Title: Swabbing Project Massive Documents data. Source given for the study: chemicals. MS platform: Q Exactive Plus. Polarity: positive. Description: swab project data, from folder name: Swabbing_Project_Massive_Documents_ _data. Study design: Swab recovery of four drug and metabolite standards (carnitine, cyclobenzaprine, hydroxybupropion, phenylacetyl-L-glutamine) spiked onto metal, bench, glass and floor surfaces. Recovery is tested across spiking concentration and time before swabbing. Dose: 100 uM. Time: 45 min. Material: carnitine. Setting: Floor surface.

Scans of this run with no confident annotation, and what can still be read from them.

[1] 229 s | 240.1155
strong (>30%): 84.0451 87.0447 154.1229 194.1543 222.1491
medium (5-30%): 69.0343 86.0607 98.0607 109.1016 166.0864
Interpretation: By mass alone: 109.1016 C8H13+, 98.0607 C5H8NO+, 86.0607 C4H8NO+, 84.0451 C4H6NO+, 69.0343 C4H5O+.

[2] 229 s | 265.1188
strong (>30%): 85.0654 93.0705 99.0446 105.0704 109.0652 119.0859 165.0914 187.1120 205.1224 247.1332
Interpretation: Likely Phenylacetylglutamine, NC(=O)CCC(NC(=O)Cc1ccccc1)C(=O)O (C13H16N2O4, [M+H]+). Class: Carboxylic acids and derivatives. A better scan would help confirm this. Confidence 0.73.
Candidates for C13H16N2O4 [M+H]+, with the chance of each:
- 73% Phenylacetylglutamine, NC(=O)CCC(NC(=O)Cc1ccccc1)C(=O)O
- 27% something else
Fragment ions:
- 85.0654 C5H9O+
- 93.0705 C7H9+ (*Cc1ccccc1)
- 99.0446 C5H7O2+
- 105.0704 C8H9+
- 109.0652 C7H9O+
- 119.0859 C9H11+
- 165.0914 C10H13O2+

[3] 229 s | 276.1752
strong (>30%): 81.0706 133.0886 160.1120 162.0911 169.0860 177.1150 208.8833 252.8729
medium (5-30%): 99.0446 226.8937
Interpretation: Tentative composition C20H22N+. A better scan would help confirm this.

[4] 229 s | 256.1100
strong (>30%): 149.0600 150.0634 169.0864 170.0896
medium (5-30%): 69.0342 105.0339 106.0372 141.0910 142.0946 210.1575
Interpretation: By mass alone: 69.0342 C4H5O+.

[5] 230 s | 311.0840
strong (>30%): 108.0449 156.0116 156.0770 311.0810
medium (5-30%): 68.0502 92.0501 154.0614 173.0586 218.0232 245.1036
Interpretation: Likely Sulfadimethoxine, COc1cc(NS(=O)(=O)c2ccc(N)cc2)nc(OC)n1 or a close isomer (C12H14N4O4S, [M+H]+). Confidence 0.78.
Candidates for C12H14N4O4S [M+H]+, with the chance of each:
- 37% Sulfadimethoxine, COc1cc(NS(=O)(=O)c2ccc(N)cc2)nc(OC)n1
- 11% Sulfadoxine, COc1ncnc(NS(=O)(=O)c2ccc(N)cc2)c1OC
- 4% sulphamoprine, COc1cc(OC)nc(NS(=O)(=O)c2ccc(N)cc2)n1
- 48% something else
Fragment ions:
- 68.0502 C4H6N+
- 92.0501 C6H6N+
- 108.0449 C6H6NO+
- 154.0614 C6H8N3O2+
- 156.0116 C6H6NO2S+
- 156.0770 C6H10N3O2+
- 218.0232 C6H8N3O4S+ loss of C6H7N
- 245.1036 C12H13N4O2+ loss of H2O2S
- 311.0810 precursor

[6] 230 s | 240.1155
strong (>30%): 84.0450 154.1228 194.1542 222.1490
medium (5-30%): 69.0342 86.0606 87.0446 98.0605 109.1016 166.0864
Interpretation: By mass alone: 109.1016 C8H13+, 86.0606 C4H8NO+, 84.0450 C4H6NO+, 69.0342 C4H5O+.

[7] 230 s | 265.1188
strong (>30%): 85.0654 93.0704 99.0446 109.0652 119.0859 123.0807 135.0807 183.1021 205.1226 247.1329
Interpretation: Likely Phenylacetylglutamine, NC(=O)CCC(NC(=O)Cc1ccccc1)C(=O)O (C13H16N2O4, [M+H]+). A better scan would help confirm this. Confidence 0.73.
Candidates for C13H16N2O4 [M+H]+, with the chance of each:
- 73% Phenylacetylglutamine, NC(=O)CCC(NC(=O)Cc1ccccc1)C(=O)O
- 3% (2-phenylacetyl) (2S)-2,5-diamino-5-oxopentanoate, NC(=O)CCC(N)C(=O)OC(=O)Cc1ccccc1
- 3% NC(=O)CCC(NC(=O)C=CC1C=CC=C1)C(=O)O (in silico)
- 21% something else
Fragment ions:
- 85.0654 C5H9O+
- 93.0704 C7H9+ (*Cc1ccccc1)
- 99.0446 C5H7O2+
- 109.0652 C7H9O+
- 119.0859 C9H11+
- 123.0807 C8H11O+
- 135.0807 C9H11O+
- 183.1021 C10H15O3+ loss of C3H2N2O

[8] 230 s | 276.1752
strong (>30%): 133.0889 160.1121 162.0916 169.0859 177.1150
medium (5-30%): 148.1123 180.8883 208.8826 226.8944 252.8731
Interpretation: Tentative composition C20H22N+. A better scan would help confirm this.

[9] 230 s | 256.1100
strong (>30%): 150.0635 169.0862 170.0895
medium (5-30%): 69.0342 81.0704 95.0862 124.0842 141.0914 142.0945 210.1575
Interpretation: By mass alone: 95.0862 C7H11+, 81.0704 C6H9+, 69.0342 C4H5O+.

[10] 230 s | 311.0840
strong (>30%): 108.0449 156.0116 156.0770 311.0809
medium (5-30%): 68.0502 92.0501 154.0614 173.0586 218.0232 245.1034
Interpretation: Likely Sulfadimethoxine, COc1cc(NS(=O)(=O)c2ccc(N)cc2)nc(OC)n1 or a close isomer (C12H14N4O4S, [M+H]+). Confidence 0.78.
Candidates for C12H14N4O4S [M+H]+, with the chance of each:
- 37% Sulfadimethoxine, COc1cc(NS(=O)(=O)c2ccc(N)cc2)nc(OC)n1
- 11% Sulfadoxine, COc1ncnc(NS(=O)(=O)c2ccc(N)cc2)c1OC
- 4% sulphamoprine, COc1cc(OC)nc(NS(=O)(=O)c2ccc(N)cc2)n1
- 48% something else
Fragment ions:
- 68.0502 C4H6N+
- 92.0501 C6H6N+
- 108.0449 C6H6NO+
- 154.0614 C6H8N3O2+
- 156.0116 C6H6NO2S+
- 156.0770 C6H10N3O2+
- 218.0232 C6H8N3O4S+ loss of C6H7N
- 245.1034 C12H13N4O2+ loss of H2O2S
- 311.0809 precursor

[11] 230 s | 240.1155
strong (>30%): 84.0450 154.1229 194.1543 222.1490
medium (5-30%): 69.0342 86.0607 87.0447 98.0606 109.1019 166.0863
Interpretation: By mass alone: 109.1019 C8H13+, 98.0606 C5H8NO+, 86.0607 C4H8NO+, 84.0450 C4H6NO+, 69.0342 C4H5O+.

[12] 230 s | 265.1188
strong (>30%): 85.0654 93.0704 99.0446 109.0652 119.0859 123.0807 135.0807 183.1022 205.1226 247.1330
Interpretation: Likely Phenylacetylglutamine, NC(=O)CCC(NC(=O)Cc1ccccc1)C(=O)O (C13H16N2O4, [M+H]+). Class: Carboxylic acids and derivatives. A better scan would help confirm this. Confidence 0.73.
Candidates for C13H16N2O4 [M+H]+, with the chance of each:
- 73% Phenylacetylglutamine, NC(=O)CCC(NC(=O)Cc1ccccc1)C(=O)O
- 3% (2-phenylacetyl) (2S)-2,5-diamino-5-oxopentanoate, NC(=O)CCC(N)C(=O)OC(=O)Cc1ccccc1
- 3% NC(=O)CCC(NC(=O)C=CC1C=CC=C1)C(=O)O (in silico)
- 21% something else
Fragment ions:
- 85.0654 C5H9O+
- 93.0704 C7H9+ (*Cc1ccccc1)
- 99.0446 C5H7O2+
- 109.0652 C7H9O+
- 119.0859 C9H11+
- 123.0807 C8H11O+
- 135.0807 C9H11O+
- 183.1022 C10H15O3+ loss of C3H2N2O

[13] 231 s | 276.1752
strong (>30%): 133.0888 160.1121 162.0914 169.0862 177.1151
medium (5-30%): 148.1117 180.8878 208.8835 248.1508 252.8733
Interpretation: Tentative composition C20H22N+. A better scan would help confirm this.

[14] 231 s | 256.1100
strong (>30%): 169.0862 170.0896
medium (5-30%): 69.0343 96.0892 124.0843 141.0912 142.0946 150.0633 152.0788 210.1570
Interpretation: Tentative composition C13H19ClNO2+. The call may need more than this one scan. Some main peaks are unassigned, so the spectrum may be mixed.

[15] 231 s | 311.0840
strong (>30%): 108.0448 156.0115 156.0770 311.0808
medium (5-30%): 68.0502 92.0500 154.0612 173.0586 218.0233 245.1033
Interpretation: Likely Sulfadimethoxine, COc1cc(NS(=O)(=O)c2ccc(N)cc2)nc(OC)n1 or a close isomer (C12H14N4O4S, [M+H]+). Confidence 0.78.
Candidates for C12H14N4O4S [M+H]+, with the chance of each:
- 37% Sulfadimethoxine, COc1cc(NS(=O)(=O)c2ccc(N)cc2)nc(OC)n1
- 11% Sulfadoxine, COc1ncnc(NS(=O)(=O)c2ccc(N)cc2)c1OC
- 4% sulphamoprine, COc1cc(OC)nc(NS(=O)(=O)c2ccc(N)cc2)n1
- 48% something else
Fragment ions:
- 68.0502 C4H6N+
- 92.0500 C6H6N+
- 108.0448 C6H6NO+
- 154.0612 C6H8N3O2+
- 156.0115 C6H6NO2S+
- 156.0770 C6H10N3O2+
- 218.0233 C6H8N3O4S+ loss of C6H7N
- 245.1033 C12H13N4O2+ loss of H2O2S
- 311.0808 precursor

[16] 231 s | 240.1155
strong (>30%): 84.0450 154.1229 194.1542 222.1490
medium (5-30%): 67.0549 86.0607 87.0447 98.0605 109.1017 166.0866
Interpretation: By mass alone: 109.1017 C8H13+, 86.0607 C4H8NO+, 84.0450 C4H6NO+, 67.0549 C5H7+.

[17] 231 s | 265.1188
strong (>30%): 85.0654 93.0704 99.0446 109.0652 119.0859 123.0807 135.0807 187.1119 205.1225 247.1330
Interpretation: Likely Phenylacetylglutamine, NC(=O)CCC(NC(=O)Cc1ccccc1)C(=O)O (C13H16N2O4, [M+H]+). Class: Carboxylic acids and derivatives. A better scan would help confirm this. Confidence 0.75.
Candidates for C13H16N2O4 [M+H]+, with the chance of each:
- 75% Phenylacetylglutamine, NC(=O)CCC(NC(=O)Cc1ccccc1)C(=O)O
- 3% 2-amino-5-oxo-5-[(2-phenylacetyl)amino]pentanoic acid, NC(CCC(=O)NC(=O)Cc1ccccc1)C(=O)O
- 22% something else
Fragment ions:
- 85.0654 C5H9O+
- 93.0704 C7H9+ (*Cc1ccccc1)
- 99.0446 C5H7O2+
- 109.0652 C7H9O+
- 119.0859 C9H11+
- 123.0807 C8H11O+
- 135.0807 C9H11O+

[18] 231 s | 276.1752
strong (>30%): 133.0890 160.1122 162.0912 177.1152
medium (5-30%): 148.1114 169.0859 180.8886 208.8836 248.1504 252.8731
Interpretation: Tentative composition C20H22N+. A better scan would help confirm this.

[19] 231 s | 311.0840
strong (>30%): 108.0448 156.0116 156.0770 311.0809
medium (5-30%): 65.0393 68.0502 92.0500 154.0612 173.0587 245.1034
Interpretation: Likely Sulfadimethoxine, COc1cc(NS(=O)(=O)c2ccc(N)cc2)nc(OC)n1 or a close isomer (C12H14N4O4S, [M+H]+). Confidence 0.78.
Candidates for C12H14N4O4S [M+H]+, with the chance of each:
- 37% Sulfadimethoxine, COc1cc(NS(=O)(=O)c2ccc(N)cc2)nc(OC)n1
- 11% Sulfadoxine, COc1ncnc(NS(=O)(=O)c2ccc(N)cc2)c1OC
- 4% sulphamoprine, COc1cc(OC)nc(NS(=O)(=O)c2ccc(N)cc2)n1
- 48% something else
Fragment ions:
- 65.0393 C5H5+
- 68.0502 C4H6N+
- 92.0500 C6H6N+
- 108.0448 C6H6NO+
- 154.0612 C6H8N3O2+
- 156.0116 C6H6NO2S+
- 156.0770 C6H10N3O2+
- 245.1034 C12H13N4O2+ loss of H2O2S
- 311.0809 precursor

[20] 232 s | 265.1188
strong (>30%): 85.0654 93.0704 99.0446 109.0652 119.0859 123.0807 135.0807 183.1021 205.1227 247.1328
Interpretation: Likely Phenylacetylglutamine, NC(=O)CCC(NC(=O)Cc1ccccc1)C(=O)O (C13H16N2O4, [M+H]+). Class: Carboxylic acids and derivatives. A better scan would help confirm this. Confidence 0.75.
Candidates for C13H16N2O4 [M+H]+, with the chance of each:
- 75% Phenylacetylglutamine, NC(=O)CCC(NC(=O)Cc1ccccc1)C(=O)O
- 3% 2-amino-5-oxo-5-[(2-phenylacetyl)amino]pentanoic acid, NC(CCC(=O)NC(=O)Cc1ccccc1)C(=O)O
- 22% something else
Fragment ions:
- 85.0654 C5H9O+
- 93.0704 C7H9+ (*Cc1ccccc1)
- 99.0446 C5H7O2+
- 109.0652 C7H9O+
- 119.0859 C9H11+
- 123.0807 C8H11O+
- 135.0807 C9H11O+
- 183.1021 C10H15O3+ loss of C3H2N2O

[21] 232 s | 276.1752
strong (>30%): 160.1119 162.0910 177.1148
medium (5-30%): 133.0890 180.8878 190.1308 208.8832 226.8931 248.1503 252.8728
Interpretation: Tentative composition C20H22N+. A better scan would help confirm this.

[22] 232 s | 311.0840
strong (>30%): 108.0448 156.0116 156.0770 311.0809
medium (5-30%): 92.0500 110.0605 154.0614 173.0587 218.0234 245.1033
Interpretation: Likely Sulfadimethoxine, COc1cc(NS(=O)(=O)c2ccc(N)cc2)nc(OC)n1 or a close isomer (C12H14N4O4S, [M+H]+). Confidence 0.78.
Candidates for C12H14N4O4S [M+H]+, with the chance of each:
- 37% Sulfadimethoxine, COc1cc(NS(=O)(=O)c2ccc(N)cc2)nc(OC)n1
- 11% Sulfadoxine, COc1ncnc(NS(=O)(=O)c2ccc(N)cc2)c1OC
- 4% sulphamoprine, COc1cc(OC)nc(NS(=O)(=O)c2ccc(N)cc2)n1
- 48% something else
Fragment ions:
- 92.0500 C6H6N+
- 108.0448 C6H6NO+
- 110.0605 C6H8NO+
- 154.0614 C6H8N3O2+
- 156.0116 C6H6NO2S+
- 156.0770 C6H10N3O2+
- 218.0234 C6H8N3O4S+ loss of C6H7N
- 245.1033 C12H13N4O2+ loss of H2O2S
- 311.0809 precursor

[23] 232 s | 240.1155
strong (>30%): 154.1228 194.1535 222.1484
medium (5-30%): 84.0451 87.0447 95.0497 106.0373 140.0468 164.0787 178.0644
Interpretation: By mass alone: 95.0497 C6H7O+, 84.0451 C4H6NO+.

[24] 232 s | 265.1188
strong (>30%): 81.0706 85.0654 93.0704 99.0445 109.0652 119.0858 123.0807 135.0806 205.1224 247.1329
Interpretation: Likely Phenylacetylglutamine, NC(=O)CCC(NC(=O)Cc1ccccc1)C(=O)O (C13H16N2O4, [M+H]+). Class: Carboxylic acids and derivatives. A better scan would help confirm this. Confidence 0.75.
Candidates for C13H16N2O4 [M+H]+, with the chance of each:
- 75% Phenylacetylglutamine, NC(=O)CCC(NC(=O)Cc1ccccc1)C(=O)O
- 3% 2-amino-5-oxo-5-[(2-phenylacetyl)amino]pentanoic acid, NC(CCC(=O)NC(=O)Cc1ccccc1)C(=O)O
- 22% something else
Fragment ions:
- 81.0706 C6H9+
- 85.0654 C5H9O+
- 93.0704 C7H9+ (*Cc1ccccc1)
- 99.0445 C5H7O2+
- 109.0652 C7H9O+
- 119.0858 C9H11+
- 123.0807 C8H11O+
- 135.0806 C9H11O+

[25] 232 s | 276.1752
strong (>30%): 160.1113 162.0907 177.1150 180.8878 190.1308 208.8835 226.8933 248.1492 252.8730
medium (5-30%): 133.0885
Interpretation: Tentative composition C20H22N+. A better scan would help confirm this.

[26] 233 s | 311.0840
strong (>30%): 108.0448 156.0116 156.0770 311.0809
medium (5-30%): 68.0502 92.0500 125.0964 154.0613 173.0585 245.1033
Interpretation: Likely Sulfadimethoxine, COc1cc(NS(=O)(=O)c2ccc(N)cc2)nc(OC)n1 or a close isomer (C12H14N4O4S, [M+H]+). Confidence 0.78.
Candidates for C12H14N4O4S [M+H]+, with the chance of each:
- 37% Sulfadimethoxine, COc1cc(NS(=O)(=O)c2ccc(N)cc2)nc(OC)n1
- 11% Sulfadoxine, COc1ncnc(NS(=O)(=O)c2ccc(N)cc2)c1OC
- 4% sulphamoprine, COc1cc(OC)nc(NS(=O)(=O)c2ccc(N)cc2)n1
- 48% something else
Fragment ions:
- 68.0502 C4H6N+
- 92.0500 C6H6N+
- 108.0448 C6H6NO+
- 125.0964 C8H13O+
- 154.0613 C6H8N3O2+
- 156.0116 C6H6NO2S+
- 156.0770 C6H10N3O2+
- 173.0585 C9H7N3O+•
- 245.1033 C12H13N4O2+ loss of H2O2S
- 311.0809 precursor

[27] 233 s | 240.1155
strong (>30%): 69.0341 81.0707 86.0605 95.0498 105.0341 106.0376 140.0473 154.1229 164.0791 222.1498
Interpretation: By mass alone: 95.0498 C6H7O+, 86.0605 C4H8NO+, 81.0707 C6H9+, 69.0341 C4H5O+.

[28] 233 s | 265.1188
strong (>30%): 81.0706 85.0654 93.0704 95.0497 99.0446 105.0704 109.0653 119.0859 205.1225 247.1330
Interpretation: Likely Phenylacetylglutamine, NC(=O)CCC(NC(=O)Cc1ccccc1)C(=O)O (C13H16N2O4, [M+H]+). Class: Carboxylic acids and derivatives. A better scan would help confirm this. Confidence 0.75.
Candidates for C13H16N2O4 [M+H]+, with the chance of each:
- 75% Phenylacetylglutamine, NC(=O)CCC(NC(=O)Cc1ccccc1)C(=O)O
- 3% NC(=O)CCC(NC(=O)C=CC1=CC=CC1)C(=O)O (in silico)
- 22% something else
Fragment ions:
- 81.0706 C6H9+
- 85.0654 C5H9O+
- 93.0704 C7H9+ (*Cc1ccccc1)
- 95.0497 C6H7O+
- 99.0446 C5H7O2+
- 105.0704 C8H9+
- 109.0653 C7H9O+
- 119.0859 C9H11+

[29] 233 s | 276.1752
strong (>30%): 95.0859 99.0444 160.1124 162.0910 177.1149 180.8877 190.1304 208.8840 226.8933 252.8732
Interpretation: Tentative composition C20H22N+. A better scan would help confirm this.

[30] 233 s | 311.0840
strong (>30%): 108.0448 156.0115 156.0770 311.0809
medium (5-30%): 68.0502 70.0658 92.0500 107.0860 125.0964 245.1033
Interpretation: Likely Sulfadimethoxine, COc1cc(NS(=O)(=O)c2ccc(N)cc2)nc(OC)n1 or a close isomer (C12H14N4O4S, [M+H]+). Confidence 0.77.
Candidates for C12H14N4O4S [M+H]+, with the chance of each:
- 37% Sulfadimethoxine, COc1cc(NS(=O)(=O)c2ccc(N)cc2)nc(OC)n1
- 11% Sulfadoxine, COc1ncnc(NS(=O)(=O)c2ccc(N)cc2)c1OC
- 4% sulphamoprine, COc1cc(OC)nc(NS(=O)(=O)c2ccc(N)cc2)n1
- 48% something else
Fragment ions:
- 68.0502 C4H6N+
- 70.0658 C4H8N+
- 92.0500 C6H6N+
- 107.0860 C8H11+
- 108.0448 C6H6NO+
- 125.0964 C8H13O+
- 156.0115 C6H6NO2S+
- 156.0770 C6H10N3O2+
- 245.1033 C12H13N4O2+ loss of H2O2S
- 311.0809 precursor
